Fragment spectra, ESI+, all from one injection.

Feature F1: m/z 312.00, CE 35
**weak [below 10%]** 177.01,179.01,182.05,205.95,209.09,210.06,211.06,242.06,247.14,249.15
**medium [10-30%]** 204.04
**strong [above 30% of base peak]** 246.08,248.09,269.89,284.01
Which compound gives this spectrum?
Reads as inorganic or metal-containing ion. A better scan would help confirm this. Estimated probability 0.78. RT = 4.9 min

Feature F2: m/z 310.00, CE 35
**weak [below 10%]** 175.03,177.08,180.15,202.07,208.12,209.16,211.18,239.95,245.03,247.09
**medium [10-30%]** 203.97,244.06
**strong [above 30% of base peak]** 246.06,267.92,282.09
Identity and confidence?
Reads as inorganic or metal-containing ion. A better scan would help confirm this. Estimated probability 0.78. RT = 4.9 min

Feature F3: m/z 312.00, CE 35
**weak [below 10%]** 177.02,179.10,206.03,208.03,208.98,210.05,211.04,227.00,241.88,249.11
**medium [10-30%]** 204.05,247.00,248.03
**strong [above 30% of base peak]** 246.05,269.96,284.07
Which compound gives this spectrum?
Reads as inorganic or metal-containing ion. A better scan would help confirm this. Estimated probability 0.78. RT = 4.9 min

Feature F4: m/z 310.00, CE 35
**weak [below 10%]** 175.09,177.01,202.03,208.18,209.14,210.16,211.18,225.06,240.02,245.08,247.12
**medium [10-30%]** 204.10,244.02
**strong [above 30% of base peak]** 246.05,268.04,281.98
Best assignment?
Reads as inorganic or metal-containing ion. A better scan would help confirm this. Estimated probability 0.78. RT = 4.9 min

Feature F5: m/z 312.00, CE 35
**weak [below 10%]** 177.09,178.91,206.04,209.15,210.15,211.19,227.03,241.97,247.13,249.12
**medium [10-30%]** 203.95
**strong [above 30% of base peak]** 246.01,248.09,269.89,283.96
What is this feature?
Reads as inorganic or metal-containing ion. A better scan would help confirm this. Estimated probability 0.78. RT = 4.9 min

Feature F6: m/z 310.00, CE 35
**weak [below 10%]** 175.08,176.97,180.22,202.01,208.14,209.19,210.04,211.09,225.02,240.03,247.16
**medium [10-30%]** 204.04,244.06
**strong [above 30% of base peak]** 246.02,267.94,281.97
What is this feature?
Reads as inorganic or metal-containing ion. A better scan would help confirm this. Estimated probability 0.78. RT = 4.9 min

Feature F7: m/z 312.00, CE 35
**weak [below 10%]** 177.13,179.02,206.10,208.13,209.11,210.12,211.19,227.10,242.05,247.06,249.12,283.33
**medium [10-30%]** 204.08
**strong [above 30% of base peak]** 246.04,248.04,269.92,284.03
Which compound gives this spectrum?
Reads as inorganic or metal-containing ion. A better scan would help confirm this. Estimated probability 0.78. RT = 5.0 min

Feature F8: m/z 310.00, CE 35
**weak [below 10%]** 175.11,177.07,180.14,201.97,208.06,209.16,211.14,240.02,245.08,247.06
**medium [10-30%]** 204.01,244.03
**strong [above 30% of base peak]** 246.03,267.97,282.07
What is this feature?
Reads as inorganic or metal-containing ion. A better scan would help confirm this. Estimated probability 0.78. RT = 5.0 min

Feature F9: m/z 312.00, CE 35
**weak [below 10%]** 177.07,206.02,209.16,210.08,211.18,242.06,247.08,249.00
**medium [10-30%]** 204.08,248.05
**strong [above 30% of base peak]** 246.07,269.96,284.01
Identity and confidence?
Reads as inorganic or metal-containing ion. A better scan would help confirm this. Estimated probability 0.78. RT = 5.0 min

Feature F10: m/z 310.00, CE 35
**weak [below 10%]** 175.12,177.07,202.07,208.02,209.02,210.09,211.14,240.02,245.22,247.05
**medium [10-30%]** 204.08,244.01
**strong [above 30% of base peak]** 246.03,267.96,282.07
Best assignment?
Reads as inorganic or metal-containing ion. A better scan would help confirm this. Estimated probability 0.78. RT = 5.0 min

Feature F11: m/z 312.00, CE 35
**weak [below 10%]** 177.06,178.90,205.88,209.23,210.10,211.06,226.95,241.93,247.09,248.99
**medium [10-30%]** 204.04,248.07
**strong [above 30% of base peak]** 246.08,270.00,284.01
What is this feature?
Reads as inorganic or metal-containing ion. A better scan would help confirm this. Estimated probability 0.78. RT = 5.0 min

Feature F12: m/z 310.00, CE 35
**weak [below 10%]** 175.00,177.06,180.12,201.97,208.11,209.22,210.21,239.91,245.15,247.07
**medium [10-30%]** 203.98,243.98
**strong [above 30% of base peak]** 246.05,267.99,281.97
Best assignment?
Reads as inorganic or metal-containing ion. A better scan would help confirm this. Estimated probability 0.78. RT = 5.0 min

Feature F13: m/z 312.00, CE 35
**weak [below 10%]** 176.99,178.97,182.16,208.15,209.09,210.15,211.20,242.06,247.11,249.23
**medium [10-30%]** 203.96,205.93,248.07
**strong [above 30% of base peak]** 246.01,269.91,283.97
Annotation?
Reads as inorganic or metal-containing ion. A better scan would help confirm this. Estimated probability 0.78. RT = 5.0 min

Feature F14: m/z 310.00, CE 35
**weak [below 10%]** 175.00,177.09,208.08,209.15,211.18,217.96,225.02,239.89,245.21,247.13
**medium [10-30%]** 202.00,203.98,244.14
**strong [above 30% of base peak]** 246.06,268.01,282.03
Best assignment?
Reads as inorganic or metal-containing ion. A better scan would help confirm this. Estimated probability 0.78. RT = 5.1 min

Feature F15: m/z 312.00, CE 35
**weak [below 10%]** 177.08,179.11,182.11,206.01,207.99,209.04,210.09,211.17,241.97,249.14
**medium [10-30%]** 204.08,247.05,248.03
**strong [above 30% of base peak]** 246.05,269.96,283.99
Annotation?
Reads as inorganic or metal-containing ion. A better scan would help confirm this. Estimated probability 0.78. RT = 5.1 min

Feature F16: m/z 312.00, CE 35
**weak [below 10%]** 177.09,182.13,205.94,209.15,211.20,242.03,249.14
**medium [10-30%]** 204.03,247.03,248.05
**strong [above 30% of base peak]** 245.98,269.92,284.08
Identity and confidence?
Reads as inorganic or metal-containing ion. A better scan would help confirm this. Estimated probability 0.78. RT = 5.1 min

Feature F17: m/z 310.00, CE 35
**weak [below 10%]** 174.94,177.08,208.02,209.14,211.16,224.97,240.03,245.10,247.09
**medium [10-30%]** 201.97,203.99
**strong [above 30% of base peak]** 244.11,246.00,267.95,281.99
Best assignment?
Reads as inorganic or metal-containing ion. A better scan would help confirm this. Estimated probability 0.78. RT = 5.1 min

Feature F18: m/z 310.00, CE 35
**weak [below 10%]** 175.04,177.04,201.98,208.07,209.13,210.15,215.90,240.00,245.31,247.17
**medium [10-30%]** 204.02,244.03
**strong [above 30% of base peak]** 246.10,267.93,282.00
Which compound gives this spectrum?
Reads as inorganic or metal-containing ion. A better scan would help confirm this. Estimated probability 0.78. RT = 5.1 min

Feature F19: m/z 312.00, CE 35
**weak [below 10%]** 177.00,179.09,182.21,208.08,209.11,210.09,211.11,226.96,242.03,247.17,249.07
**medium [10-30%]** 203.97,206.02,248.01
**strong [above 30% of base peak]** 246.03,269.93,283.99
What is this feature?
Reads as inorganic or metal-containing ion. A better scan would help confirm this. Estimated probability 0.78. RT = 5.1 min

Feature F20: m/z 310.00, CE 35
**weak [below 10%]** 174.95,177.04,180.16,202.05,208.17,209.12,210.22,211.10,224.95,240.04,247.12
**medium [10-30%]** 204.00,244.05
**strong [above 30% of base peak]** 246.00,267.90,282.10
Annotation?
Reads as inorganic or metal-containing ion. A better scan would help confirm this. Estimated probability 0.78. RT = 5.2 min

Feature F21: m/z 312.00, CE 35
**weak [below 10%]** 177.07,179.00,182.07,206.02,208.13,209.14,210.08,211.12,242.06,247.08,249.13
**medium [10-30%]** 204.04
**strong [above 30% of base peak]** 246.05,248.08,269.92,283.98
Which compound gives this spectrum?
Reads as inorganic or metal-containing ion. A better scan would help confirm this. Estimated probability 0.78. RT = 5.2 min

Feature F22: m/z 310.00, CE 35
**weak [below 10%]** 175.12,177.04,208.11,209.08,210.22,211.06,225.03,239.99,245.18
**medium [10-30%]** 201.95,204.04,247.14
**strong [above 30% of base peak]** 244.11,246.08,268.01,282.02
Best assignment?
Reads as inorganic or metal-containing ion. A better scan would help confirm this. Estimated probability 0.78. RT = 5.2 min

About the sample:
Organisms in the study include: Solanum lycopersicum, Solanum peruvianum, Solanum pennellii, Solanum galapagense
Acquired on: LTQ-FT (Thermo Fisher Scientific)
This injection: tissue: fruit; cultivar: LA3858; organism: Solanum peruvianum
Title: Comparison of fruit metabolites among tomato varieties 2
